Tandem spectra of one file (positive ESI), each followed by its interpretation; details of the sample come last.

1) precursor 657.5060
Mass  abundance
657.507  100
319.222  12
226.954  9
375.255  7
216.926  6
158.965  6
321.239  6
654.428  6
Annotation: Tentative composition C39H70NaO6+. Retention time: 11.0 min.

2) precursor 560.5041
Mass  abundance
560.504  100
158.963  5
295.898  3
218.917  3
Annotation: Tentative composition C36H66NO3+. A better scan would help confirm this. Retention time: 11.3 min.

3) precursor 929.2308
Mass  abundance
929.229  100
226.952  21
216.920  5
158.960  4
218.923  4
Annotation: Likely siloxane background ion. A better scan would help confirm this. Retention time: 11.4 min.

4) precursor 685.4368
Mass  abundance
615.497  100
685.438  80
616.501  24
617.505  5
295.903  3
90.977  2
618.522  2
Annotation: Tentative composition C42H63NaO4P+. Another ion of the same compound would help confirm this. Some main peaks are unassigned, so the spectrum may be mixed. Retention time: 11.8 min.

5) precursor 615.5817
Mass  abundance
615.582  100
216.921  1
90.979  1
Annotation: Likely inorganic or metal-containing ion. A better scan would help confirm this. Retention time: 11.9 min.

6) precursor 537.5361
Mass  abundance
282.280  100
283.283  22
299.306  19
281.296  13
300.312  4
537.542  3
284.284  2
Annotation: [M+H]+ of C34H68N2O2; a weak lead is N-[2-(hexadecanoylamino)ethyl]hexadecanamide, CCCCCCCCCCCCCCCC(=O)NCCNC(=O)CCCCCCCCCCCCCCC or something close to it. Retention time: 12.0 min.
Peak formulas, by exact mass: 282.280 C18H36NO+; 299.306 C18H39N2O+
Structure candidates for C34H68N2O2 [M+H]+, most likely first: N-[2-(hexadecanoylamino)ethyl]hexadecanamide, CCCCCCCCCCCCCCCC(=O)NCCNC(=O)CCCCCCCCCCCCCCC 0.68; not listed 0.32

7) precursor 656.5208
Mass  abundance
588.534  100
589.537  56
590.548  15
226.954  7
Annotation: Likely inorganic or metal-containing ion. Retention time: 12.1 min.

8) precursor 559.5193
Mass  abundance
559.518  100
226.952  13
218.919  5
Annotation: Likely inorganic or metal-containing ion. A better scan would help confirm this. Retention time: 13.0 min.

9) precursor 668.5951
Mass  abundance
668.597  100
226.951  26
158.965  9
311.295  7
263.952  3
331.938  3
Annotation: Composition C42H79NNaO3+; not identified further. Another ion of the same compound would help confirm this. Retention time: 13.0 min.

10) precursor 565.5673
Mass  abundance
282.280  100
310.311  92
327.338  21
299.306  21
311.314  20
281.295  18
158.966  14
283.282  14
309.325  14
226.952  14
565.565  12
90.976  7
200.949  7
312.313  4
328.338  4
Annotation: [M+H]+ of C36H72N2O2; a weak lead is N-[2-(hexadecanoylamino)ethyl]octadecanamide, CCCCCCCCCCCCCCCCCC(=O)NCCNC(=O)CCCCCCCCCCCCCCC or something close to it. Class: Fatty Acyls. Retention time: 13.1 min.
Peak formulas, by exact mass: 281.295 C18H37N2+; 282.280 C18H36NO+; 299.306 C18H39N2O+; 309.325 C20H41N2+; 310.311 C20H40NO+; 327.338 C20H43N2O+; 565.565 C36H73N2O2+ (precursor)
Structure candidates for C36H72N2O2 [M+H]+, most likely first: N-[2-(hexadecanoylamino)ethyl]octadecanamide, CCCCCCCCCCCCCCCCCC(=O)NCCNC(=O)CCCCCCCCCCCCCCC 0.56; not listed 0.44

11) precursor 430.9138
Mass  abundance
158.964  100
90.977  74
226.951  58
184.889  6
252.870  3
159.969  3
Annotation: Reads as salt cluster ion (C6H6O12Na7+). Retention time: 13.2 min.

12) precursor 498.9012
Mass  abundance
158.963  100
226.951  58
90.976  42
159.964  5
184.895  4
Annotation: Reads as salt cluster ion (C7H3O10F6Na6+). Retention time: 13.2 min.

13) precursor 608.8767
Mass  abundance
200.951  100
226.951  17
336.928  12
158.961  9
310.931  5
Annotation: Likely inorganic or metal-containing ion. Retention time: 13.2 min.

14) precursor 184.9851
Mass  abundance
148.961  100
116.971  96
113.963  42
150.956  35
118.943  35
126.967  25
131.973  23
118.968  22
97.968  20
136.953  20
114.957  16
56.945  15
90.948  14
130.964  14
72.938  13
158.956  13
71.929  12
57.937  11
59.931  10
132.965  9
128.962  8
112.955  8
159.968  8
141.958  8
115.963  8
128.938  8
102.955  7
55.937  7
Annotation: Likely inorganic or metal-containing ion. Retention time: 13.3 min.

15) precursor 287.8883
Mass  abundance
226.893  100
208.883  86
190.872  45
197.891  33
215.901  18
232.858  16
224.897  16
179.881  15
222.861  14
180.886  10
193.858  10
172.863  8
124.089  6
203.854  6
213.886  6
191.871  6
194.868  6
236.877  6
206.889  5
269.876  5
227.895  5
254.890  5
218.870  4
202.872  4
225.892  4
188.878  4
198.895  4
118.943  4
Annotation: Likely inorganic or metal-containing ion. Retention time: 13.3 min.

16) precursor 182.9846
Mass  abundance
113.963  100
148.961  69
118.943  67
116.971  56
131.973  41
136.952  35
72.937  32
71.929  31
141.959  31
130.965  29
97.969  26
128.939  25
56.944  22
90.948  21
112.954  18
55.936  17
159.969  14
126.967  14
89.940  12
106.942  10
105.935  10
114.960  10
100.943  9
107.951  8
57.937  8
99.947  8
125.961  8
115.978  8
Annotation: Likely inorganic or metal-containing ion. Retention time: 13.3 min.

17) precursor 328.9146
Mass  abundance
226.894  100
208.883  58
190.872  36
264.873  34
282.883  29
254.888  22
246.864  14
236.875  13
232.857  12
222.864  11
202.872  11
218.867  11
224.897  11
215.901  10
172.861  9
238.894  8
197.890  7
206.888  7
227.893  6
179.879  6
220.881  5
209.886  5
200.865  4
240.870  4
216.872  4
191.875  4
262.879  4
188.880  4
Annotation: Likely inorganic or metal-containing ion. Retention time: 13.4 min.

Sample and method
Source given for the study: food metagenome
Acquired on: maXis
This injection: method: C18 RP-UHPLC, positive ESI, maXis Impact; extract: ethanol-water (19:1); material: ground meat; strain: Kroger brand
Data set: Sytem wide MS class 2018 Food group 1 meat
Keywords: meat, food, GFOP
